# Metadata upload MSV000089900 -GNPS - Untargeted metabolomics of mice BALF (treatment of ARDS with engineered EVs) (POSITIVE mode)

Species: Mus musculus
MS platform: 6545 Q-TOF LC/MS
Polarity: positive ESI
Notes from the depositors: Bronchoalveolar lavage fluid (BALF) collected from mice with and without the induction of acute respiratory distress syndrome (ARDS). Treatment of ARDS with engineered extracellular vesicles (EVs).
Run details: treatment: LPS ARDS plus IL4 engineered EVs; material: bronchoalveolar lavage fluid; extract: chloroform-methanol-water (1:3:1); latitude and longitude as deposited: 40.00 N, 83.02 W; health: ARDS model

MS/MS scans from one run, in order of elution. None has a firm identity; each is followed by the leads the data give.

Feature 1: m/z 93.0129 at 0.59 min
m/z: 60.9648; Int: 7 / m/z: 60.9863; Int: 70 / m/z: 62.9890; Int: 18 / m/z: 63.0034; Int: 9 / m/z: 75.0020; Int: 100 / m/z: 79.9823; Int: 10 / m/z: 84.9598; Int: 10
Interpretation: Precursor loses H2O to 75.0020, CH4O to 60.9863.

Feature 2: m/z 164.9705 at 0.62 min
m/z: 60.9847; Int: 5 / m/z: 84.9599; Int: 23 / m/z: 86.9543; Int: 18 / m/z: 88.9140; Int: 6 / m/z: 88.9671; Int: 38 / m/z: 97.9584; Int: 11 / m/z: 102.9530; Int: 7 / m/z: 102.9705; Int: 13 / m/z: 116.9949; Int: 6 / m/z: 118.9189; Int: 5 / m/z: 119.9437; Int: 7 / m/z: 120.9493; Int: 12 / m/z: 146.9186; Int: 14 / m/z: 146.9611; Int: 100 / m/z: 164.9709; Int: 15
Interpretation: Reads as inorganic or metal-containing ion. A better scan would help confirm this. (p = 0.75)

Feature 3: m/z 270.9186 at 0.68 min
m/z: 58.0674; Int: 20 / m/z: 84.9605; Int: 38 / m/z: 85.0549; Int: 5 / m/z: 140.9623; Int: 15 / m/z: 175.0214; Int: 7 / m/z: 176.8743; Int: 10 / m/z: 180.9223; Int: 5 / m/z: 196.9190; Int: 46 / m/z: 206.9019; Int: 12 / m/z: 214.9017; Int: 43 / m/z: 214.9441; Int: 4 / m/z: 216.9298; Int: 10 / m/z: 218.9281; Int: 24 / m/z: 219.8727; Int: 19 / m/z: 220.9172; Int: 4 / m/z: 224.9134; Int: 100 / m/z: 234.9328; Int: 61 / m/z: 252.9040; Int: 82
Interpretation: Reads as inorganic or metal-containing ion. (p = 0.80)

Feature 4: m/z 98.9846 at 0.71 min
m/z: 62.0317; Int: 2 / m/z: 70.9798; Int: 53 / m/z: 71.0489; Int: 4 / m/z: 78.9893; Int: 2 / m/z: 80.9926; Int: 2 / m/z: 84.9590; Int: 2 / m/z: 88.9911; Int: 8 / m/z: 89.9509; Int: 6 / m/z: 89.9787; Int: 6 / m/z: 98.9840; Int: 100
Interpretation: Reads as inorganic or metal-containing ion. A better scan would help confirm this. (p = 0.76)

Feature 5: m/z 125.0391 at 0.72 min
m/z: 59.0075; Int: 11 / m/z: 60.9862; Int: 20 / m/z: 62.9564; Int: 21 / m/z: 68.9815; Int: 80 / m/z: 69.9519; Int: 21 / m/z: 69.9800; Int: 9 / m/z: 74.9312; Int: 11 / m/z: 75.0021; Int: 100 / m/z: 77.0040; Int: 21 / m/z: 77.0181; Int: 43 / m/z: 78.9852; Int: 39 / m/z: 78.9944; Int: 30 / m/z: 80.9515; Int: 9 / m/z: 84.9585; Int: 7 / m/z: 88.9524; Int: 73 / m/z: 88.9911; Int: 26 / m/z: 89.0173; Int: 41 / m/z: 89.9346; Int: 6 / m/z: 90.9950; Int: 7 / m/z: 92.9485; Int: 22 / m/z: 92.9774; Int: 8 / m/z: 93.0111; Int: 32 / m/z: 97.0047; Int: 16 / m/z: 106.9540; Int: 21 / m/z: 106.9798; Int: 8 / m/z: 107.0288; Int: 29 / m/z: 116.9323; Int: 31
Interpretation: Probably not a sample metabolite as such: aluminium adduct ion, AlC2H10O4+. (p = 0.68)

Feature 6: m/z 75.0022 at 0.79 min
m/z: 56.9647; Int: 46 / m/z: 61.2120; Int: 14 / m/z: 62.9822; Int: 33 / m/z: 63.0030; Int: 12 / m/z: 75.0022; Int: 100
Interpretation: Reads as inorganic or metal-containing ion. A better scan would help confirm this. (p = 0.71)

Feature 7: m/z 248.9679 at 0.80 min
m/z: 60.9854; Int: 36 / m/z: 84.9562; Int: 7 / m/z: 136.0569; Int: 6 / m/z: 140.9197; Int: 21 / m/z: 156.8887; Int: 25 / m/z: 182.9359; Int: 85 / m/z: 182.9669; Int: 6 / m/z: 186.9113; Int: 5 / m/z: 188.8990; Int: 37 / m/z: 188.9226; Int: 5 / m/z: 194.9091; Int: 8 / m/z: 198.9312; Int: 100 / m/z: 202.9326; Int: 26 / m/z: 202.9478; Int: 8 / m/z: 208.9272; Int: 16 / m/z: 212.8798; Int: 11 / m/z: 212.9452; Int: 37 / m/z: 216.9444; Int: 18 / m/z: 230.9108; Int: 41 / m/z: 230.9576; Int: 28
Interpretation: Reads as inorganic or metal-containing ion. A better scan would help confirm this. (p = 0.76)

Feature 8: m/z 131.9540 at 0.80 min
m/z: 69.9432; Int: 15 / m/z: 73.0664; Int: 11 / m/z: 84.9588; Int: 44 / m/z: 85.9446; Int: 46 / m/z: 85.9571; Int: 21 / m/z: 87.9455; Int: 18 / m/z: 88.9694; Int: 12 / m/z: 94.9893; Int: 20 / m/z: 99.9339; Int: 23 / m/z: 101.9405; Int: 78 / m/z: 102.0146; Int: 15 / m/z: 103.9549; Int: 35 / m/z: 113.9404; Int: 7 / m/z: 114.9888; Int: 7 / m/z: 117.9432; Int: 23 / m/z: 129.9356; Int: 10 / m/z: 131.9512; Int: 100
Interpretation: Reads as inorganic or metal-containing ion. (p = 0.80)
